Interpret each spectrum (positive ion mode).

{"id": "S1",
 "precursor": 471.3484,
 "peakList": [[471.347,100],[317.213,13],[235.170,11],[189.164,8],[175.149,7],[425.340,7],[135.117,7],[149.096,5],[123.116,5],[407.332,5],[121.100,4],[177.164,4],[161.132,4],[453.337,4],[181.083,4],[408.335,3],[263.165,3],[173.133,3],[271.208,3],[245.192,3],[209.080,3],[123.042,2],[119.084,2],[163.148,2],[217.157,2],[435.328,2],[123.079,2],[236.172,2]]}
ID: Likely enoxolone, CC1(C(=O)O)CCC2(C)CCC3(C)C(=CC(=O)C4C5(C)CCC(O)C(C)(C)C5CCC43C)C2C1 (C30H46O4, [M+H]+). Observed at 6.9 min.
Peak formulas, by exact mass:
121.100 = C9H13+
123.079 = C8H11O+
123.116 = C9H15+
135.117 = C10H15+
149.096 = C10H13O+
161.132 = C12H17+
163.148 = C12H19+
173.133 = C13H17+
177.164 = C13H21+
189.164 = C14H21+
209.080 = C11H13O4+
217.157 = C15H21O+
235.170 = C15H23O2+
263.165 = C16H23O3+
407.332 = C29H43O+ loss of CH2O2 + H2O
408.335 = C29H44O+•
425.340 = C29H45O2+ loss of CH2O2
453.337 = C30H45O3+ loss of H2O
471.347 = C30H47O4+ precursor
Structure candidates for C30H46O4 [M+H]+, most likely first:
enoxolone, CC1(C(=O)O)CCC2(C)CCC3(C)C(=CC(=O)C4C5(C)CCC(O)C(C)(C)C5CCC43C)C2C1: 83%
not listed: 17%

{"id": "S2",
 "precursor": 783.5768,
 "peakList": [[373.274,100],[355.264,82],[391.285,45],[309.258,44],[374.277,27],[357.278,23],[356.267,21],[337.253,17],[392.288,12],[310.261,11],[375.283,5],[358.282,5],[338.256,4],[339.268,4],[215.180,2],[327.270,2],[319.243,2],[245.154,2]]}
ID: Tentatively CC(CCC(=O)O)C1CCC2C3C(O)CC4CC(OC(=O)CCC(C)C5CCC6C7C(O)CC8CC(O)CCC8(C)C7CC(O)C56C)CCC4(C)C3CCC12C or a related isomer (C48H78O8, [M+H]+). A better scan would help confirm this. Observed at 5.7 min.
Peak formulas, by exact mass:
309.258 = C23H33+
337.253 = C24H33O+
355.264 = C24H35O2+
357.278 = C24H37O2+
373.274 = C24H37O3+
391.285 = C24H39O4+
Structure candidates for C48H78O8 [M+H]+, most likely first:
CC(CCC(=O)O)C1CCC2C3C(O)CC4CC(OC(=O)CCC(C)C5CCC6C7C(O)CC8CC(O)CCC8(C)C7CC(O)C56C)CCC4(C)C3CCC12C: 27%
CC(CCC(=O)OC1CCC2(C)C(C1)CC(O)C1C2CC(O)C2(C)C(C(C)CCC(=O)O)CCC12)C1CCC2C3CCC4CC(O)CCC4(C)C3CC(O)C12C: 7%
CC(CCC(=O)OC1CCC2(C)C(C1)CC(O)C1C2CC(O)C2(C)C(C(C)CCC(=O)O)CCC12)C1CCC2C3C(O)CC4CC(O)CCC4(C)C3CCC12C: 5%
not listed: 61%

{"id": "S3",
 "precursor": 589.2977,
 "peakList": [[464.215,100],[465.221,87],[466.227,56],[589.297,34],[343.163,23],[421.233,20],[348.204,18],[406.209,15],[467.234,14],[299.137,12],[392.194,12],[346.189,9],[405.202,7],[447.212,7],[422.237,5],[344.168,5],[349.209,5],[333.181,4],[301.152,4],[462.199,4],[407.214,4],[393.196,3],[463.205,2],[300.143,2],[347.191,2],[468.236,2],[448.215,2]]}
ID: Likely formula C33H40N4O6 ([M+H]+, ion C33H41N4O6+). Likely class: Tetrapyrroles and derivatives. Observed at 4.6 min.
Peak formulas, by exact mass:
299.137 = C17H19N2O3+
301.152 = C17H21N2O3+
333.181 = C18H25N2O4+
405.202 = C21H29N2O6+
406.209 = C21H30N2O6+•
421.233 = C22H33N2O6+
464.215 = C26H30N3O5+
466.227 = C30H30N2O3+•
467.234 = C30H31N2O3+
Structure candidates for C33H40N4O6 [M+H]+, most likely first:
CC=C1C(=CC2=NC(=Cc3[nH]c(CC4NC(=O)C(CC)=C4C)c(C)c3CCC(=O)O)C(CCC(=O)O)=C2C)NC(=O)C1C (in silico): 13%
not listed: 87%

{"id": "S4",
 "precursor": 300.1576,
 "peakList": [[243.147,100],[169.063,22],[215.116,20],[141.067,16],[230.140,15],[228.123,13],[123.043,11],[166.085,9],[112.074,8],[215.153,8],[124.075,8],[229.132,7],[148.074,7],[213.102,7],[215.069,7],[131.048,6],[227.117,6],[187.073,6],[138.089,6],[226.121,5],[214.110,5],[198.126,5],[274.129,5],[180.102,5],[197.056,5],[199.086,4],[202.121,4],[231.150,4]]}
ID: Best ion formula, uncertain: C18H22NO3+. A better scan would help confirm this. Much of the strong signal is not assigned to this ion. Observed at 4.9 min.

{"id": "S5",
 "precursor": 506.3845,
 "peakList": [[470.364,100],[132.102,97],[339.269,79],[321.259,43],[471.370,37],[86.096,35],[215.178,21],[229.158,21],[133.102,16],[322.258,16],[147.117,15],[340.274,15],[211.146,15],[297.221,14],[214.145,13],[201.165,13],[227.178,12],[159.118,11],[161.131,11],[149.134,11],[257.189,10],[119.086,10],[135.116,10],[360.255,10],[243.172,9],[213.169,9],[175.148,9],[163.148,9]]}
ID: [M+H]+ of C30H51NO5; probably leucinodeoxycholic acid, CC(C)CC(NC(=O)CCC(C)C1CCC2C3CCC4CC(O)CCC4(C)C3CC(O)C12C)C(=O)O or a near isomer. Observed at 6.2 min.
Peak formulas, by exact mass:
86.096 = C5H12N+
119.086 = C9H11+
132.102 = C6H14NO2+
135.116 = C10H15+
147.117 = C11H15+
159.118 = C12H15+
161.131 = C12H17+
163.148 = C12H19+
175.148 = C13H19+
201.165 = C15H21+
211.146 = C16H19+
215.178 = C16H23+
227.178 = C17H23+
229.158 = C16H21O+
257.189 = C18H25O+
322.258 = C16H36NO5+
360.255 = C22H34NO3+
470.364 = C30H48NO3+ loss of 2 H2O
471.370 = C30H49NO3+•
Structure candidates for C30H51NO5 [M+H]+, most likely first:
leucinodeoxycholic acid, CC(C)CC(NC(=O)CCC(C)C1CCC2C3CCC4CC(O)CCC4(C)C3CC(O)C12C)C(=O)O: 74%
Ile-DCA, CCC(C)C(NC(=O)CCC(C)C1CCC2C3CCC4CC(O)CCC4(C)C3CC(O)C12C)C(=O)O: 3%
not listed: 23%

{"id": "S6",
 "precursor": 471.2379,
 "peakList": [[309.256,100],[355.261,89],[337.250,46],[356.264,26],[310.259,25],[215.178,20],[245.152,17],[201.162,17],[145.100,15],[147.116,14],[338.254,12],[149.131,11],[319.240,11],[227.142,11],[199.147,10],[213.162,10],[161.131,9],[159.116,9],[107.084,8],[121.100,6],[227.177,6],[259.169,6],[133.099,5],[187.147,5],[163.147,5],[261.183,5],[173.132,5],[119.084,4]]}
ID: Likely formula C24H38O7S ([M+H]+, ion C24H39O7S+). Observed at 4.9 min.
Peak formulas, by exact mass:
145.100 = C11H13+
147.116 = C11H15+
149.131 = C11H17+
159.116 = C12H15+
161.131 = C12H17+
163.147 = C12H19+
173.132 = C13H17+
187.147 = C14H19+
199.147 = C15H19+
201.162 = C15H21+
213.162 = C16H21+
215.178 = C16H23+
227.142 = C16H19O+
245.152 = C16H21O2+
259.169 = C17H23O2+
261.183 = C17H25O2+
309.256 = C23H33+
Structure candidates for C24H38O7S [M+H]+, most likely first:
CC(CCC(=O)O)C1CCC2C3CCC4CC(OS(=O)(=O)O)CCC4(C)C3CC(=O)C12C (in silico): 13%
not listed: 87%

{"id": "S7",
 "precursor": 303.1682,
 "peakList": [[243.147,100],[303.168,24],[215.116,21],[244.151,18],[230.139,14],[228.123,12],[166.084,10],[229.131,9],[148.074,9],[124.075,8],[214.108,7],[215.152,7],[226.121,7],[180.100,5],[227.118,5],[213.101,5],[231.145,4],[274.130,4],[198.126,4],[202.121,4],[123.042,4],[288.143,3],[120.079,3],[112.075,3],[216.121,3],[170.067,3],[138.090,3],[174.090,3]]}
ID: Tentatively CCC1=C(C)C(=O)NC1=Cc1[nH]c(C)c(CCC(=O)O)c1C or a related isomer (C17H22N2O3, [M+H]+). Likely class: Tetrapyrroles and derivatives. Observed at 4.8 min.
Peak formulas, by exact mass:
124.075 = C7H10NO+
148.074 = C9H10NO+
198.126 = C14H16N+
213.101 = C13H13N2O+ loss of C4H10O2
215.116 = C13H15N2O+ loss of C4H8O2
215.152 = C14H19N2+ loss of C3H4O3
226.121 = C15H16NO+ loss of C2H7NO2
227.118 = C14H15N2O+ loss of C3H8O2
230.139 = C14H18N2O+•
243.147 = C15H19N2O+ loss of C2H4O2
303.168 = C17H23N2O3+ precursor
Structure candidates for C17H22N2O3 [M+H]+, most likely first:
CCC1=C(C)C(=O)NC1=Cc1[nH]c(C)c(CCC(=O)O)c1C: 29%
CCC1=C(CC)C(=Cc2[nH]cc(CCC(=O)O)c2C)NC1=O: 5%
CCC1=C(C)C(=O)NC1=Cc1cc(C)c(CCCC(=O)O)[nH]1: 4%
not listed: 62%

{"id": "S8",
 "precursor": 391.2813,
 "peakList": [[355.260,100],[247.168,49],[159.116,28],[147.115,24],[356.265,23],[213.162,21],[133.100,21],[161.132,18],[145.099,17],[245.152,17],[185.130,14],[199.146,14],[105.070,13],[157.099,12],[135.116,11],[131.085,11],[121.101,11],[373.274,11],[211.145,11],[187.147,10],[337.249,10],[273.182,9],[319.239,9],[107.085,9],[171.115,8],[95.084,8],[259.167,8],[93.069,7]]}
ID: Mass differences fit 2 H2O to 355.260. Ranked ion formulas (unconfirmed): C19H39N2O6+ (73% of fragment height); C22H40NaO4+ (83% of fragment height). Top candidate: [M+H]+ of C19H38N2O6. Under C19H39N2O6+: assigned ions: 355.260 C19H35N2O4+, 337.249 C19H33N2O3+, 319.239 C19H31N2O2+, 273.182 C13H25N2O4+, 247.168 C16H23O2+, 245.152 C16H21O2+, 213.162 C16H21+, 211.145 C11H19N2O2+, 187.147 C14H19+, 161.132 C12H17+, 159.116 C12H15+, 135.116 C10H15+, 133.100 C10H13+, 131.085 C10H11+, 121.101 C9H13+, 107.085 C8H11+, 105.070 C8H9+, 93.069 C7H9+. Observed at 4.9 min.

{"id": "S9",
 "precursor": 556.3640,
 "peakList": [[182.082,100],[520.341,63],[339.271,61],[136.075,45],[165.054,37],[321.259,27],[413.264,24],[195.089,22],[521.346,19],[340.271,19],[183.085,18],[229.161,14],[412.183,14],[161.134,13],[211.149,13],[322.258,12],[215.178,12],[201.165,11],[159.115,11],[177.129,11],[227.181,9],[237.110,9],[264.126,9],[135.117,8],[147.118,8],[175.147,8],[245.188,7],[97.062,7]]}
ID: Composition C33H50NO6+; not identified further. A better scan would help confirm this. Observed at 5.7 min.

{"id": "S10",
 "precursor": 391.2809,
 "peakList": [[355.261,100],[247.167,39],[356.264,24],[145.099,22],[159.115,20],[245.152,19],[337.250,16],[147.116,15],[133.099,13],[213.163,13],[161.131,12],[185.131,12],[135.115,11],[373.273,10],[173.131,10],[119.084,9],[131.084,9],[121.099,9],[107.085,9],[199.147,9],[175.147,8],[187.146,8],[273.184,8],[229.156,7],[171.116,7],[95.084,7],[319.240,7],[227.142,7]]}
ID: [M+H-H2O]+ of C24H40O5; probably cholic acid, CC(CCC(=O)O)C1CCC2C3C(O)CC4CC(O)CCC4(C)C3CC(O)C12C or a near isomer. Observed at 4.8 min.
Peak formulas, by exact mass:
95.084 = C7H11+
107.085 = C8H11+
131.084 = C10H11+
147.116 = C11H15+
159.115 = C12H15+
161.131 = C12H17+
171.116 = C13H15+
173.131 = C13H17+
175.147 = C13H19+
185.131 = C14H17+
199.147 = C15H19+
213.163 = C16H21+
245.152 = C16H21O2+
273.184 = C18H25O2+
319.240 = C24H31+ loss of H8O4
337.250 = C24H33O+ loss of 3 H2O
355.261 = C24H35O2+ loss of 2 H2O
373.273 = C24H37O3+ loss of H2O
Structure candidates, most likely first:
cholic acid, CC(CCC(=O)O)C1CCC2C3C(O)CC4CC(O)CCC4(C)C3CC(O)C12C as [M+H-H2O]+: 35%
CC(CCC(=O)O)C1CCC2C3CCC4CC(O)CCC4(C)C34OC4CC12C as [M+H]+: 4%
3beta-Hydroxy-11-oxo-5beta-cholan-24-oic Acid, CC(CCC(=O)O)C1CCC2C3CCC4CC(O)CCC4(C)C3C(=O)CC12C as [M+H]+: 4%
CC(CCC(=O)O)C1CCC2C3C(O)CC4CC(O)CCC4(C)C3C(O)CC12C as [M+H-H2O]+: 4%
3alpha,12alpha,15alpha-Trihydroxy-5beta-cholan-24-oic Acid, CC(CCC(=O)O)C1CC(O)C2C3CCC4CC(O)CCC4(C)C3CC(O)C12C as [M+H-H2O]+: 4%
not listed: 49%

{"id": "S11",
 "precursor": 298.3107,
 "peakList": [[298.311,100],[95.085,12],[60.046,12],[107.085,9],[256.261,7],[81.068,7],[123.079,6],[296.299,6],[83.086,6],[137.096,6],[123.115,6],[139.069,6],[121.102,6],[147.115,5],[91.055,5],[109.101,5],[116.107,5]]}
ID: Likely formula C19H39NO ([M+H]+, ion C19H40NO+). Observed at 9.2 min.

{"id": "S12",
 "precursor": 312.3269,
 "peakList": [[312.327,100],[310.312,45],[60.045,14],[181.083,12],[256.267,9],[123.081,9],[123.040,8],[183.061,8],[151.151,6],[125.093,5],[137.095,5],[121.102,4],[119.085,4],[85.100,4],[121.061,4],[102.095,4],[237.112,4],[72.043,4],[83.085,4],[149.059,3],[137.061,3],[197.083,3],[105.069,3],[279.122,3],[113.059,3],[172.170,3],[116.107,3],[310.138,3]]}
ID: Likely formula C20H41NO ([M+H]+, ion C20H42NO+). Observed at 9.0 min.

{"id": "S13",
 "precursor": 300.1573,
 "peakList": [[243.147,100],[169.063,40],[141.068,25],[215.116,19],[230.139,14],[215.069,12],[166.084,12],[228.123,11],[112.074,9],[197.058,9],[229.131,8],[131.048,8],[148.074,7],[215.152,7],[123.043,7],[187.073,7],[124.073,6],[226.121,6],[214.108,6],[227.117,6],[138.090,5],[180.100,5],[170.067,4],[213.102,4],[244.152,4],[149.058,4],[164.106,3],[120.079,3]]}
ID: No annotation. Observed at 4.8 min.

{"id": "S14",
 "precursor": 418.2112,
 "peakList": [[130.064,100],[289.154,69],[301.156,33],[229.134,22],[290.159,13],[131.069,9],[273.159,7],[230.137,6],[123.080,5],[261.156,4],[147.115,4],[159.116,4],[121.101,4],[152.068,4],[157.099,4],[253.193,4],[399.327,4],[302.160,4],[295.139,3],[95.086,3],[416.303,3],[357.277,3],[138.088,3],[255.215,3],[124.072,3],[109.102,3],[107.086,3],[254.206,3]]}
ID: Likely formula C25H27N3O3 ([M+H]+, ion C25H28N3O3+). Observed at 5.4 min.
Peak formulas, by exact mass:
121.101 = C9H13+
123.080 = C8H11O+
130.064 = C9H8N+
159.116 = C12H15+
229.134 = C14H17N2O+
273.159 = C16H21N2O2+
289.154 = C16H21N2O3+

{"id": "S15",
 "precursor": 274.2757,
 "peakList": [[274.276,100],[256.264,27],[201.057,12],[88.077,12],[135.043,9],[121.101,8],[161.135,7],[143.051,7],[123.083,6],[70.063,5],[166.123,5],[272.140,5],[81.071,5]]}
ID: Best ion formula, uncertain: C16H36NO2+. Observed at 5.3 min.

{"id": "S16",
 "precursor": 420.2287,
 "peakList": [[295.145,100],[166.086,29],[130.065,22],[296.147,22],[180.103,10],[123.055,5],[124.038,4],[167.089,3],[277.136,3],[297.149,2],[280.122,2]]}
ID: Best ion formula, uncertain: C25H30N3O3+. Observed at 5.1 min.
Peak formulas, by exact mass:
123.055 = C6H7N2O+
130.065 = C9H8N+
166.086 = C9H12NO2+
180.103 = C10H14NO2+
295.145 = C18H19N2O2+

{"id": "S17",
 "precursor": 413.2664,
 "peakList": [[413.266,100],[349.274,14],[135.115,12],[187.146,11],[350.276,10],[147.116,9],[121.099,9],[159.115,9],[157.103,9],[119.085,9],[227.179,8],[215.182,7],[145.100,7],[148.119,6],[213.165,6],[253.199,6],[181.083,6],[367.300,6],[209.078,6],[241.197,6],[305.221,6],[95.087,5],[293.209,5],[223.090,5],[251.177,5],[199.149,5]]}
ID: Best ion formula, uncertain: C24H38NaO4+. Observed at 5.5 min.
Peak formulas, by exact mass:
119.085 = C9H11+
135.115 = C10H15+
145.100 = C11H13+
147.116 = C11H15+
181.083 = C8H14NaO3+
199.149 = C15H19+
209.078 = C9H14NaO4+
227.179 = C17H23+
349.274 = C22H37O3+ loss of C2HNaO
413.266 = C24H38NaO4+ precursor
Structure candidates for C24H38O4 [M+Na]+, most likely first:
Apocholic acid, CC(CCC(=O)O)C1CCC2=C3CCC4CC(O)CCC4(C)C3CC(O)C21C: 47%
not listed: 53%

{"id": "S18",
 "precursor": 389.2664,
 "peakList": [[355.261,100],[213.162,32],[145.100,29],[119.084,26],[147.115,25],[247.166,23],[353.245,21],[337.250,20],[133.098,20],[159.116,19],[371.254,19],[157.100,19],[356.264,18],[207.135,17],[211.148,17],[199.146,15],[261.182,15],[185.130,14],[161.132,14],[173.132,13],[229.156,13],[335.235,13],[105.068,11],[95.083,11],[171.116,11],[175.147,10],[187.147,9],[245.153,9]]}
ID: Composition C24H37O4+; not identified further. Observed at 4.6 min.

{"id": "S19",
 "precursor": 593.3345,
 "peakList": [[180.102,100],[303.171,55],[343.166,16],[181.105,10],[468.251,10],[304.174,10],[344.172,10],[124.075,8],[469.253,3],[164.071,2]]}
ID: Tentatively Urobilinogen, CCC1=C(C)C(Cc2[nH]c(Cc3[nH]c(CC4NC(=O)C(C)=C4CC)c(C)c3CCC(=O)O)c(CCC(=O)O)c2C)NC1=O (C33H44N4O6, [M+H]+). Likely class: Tetrapyrroles and derivatives. Observed at 5.3 min.
Peak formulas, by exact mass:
124.075 = C7H10NO+
180.102 = C10H14NO2+
303.171 = C17H23N2O3+
343.166 = C19H23N2O4+
344.172 = C19H24N2O4+•
Structure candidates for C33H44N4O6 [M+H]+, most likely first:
Urobilinogen, CCC1=C(C)C(Cc2[nH]c(Cc3[nH]c(CC4NC(=O)C(C)=C4CC)c(C)c3CCC(=O)O)c(CCC(=O)O)c2C)NC1=O: 69%
CCC1=C(C)C(Cc2[nH]c(Cc3[nH]c(CC4NC(=O)C(CC)=C4C)c(C)c3CCC(=O)O)c(CCC(=O)O)c2C)NC1=O: 6%
not listed: 25%

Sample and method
Source: Homo sapiens
MS platform: maXis
Preparation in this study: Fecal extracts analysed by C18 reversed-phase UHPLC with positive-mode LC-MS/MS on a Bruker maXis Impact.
Time: baseline
Method: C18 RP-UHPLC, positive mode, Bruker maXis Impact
Material: feces
Treatment: baseline before ketone supplementation
Data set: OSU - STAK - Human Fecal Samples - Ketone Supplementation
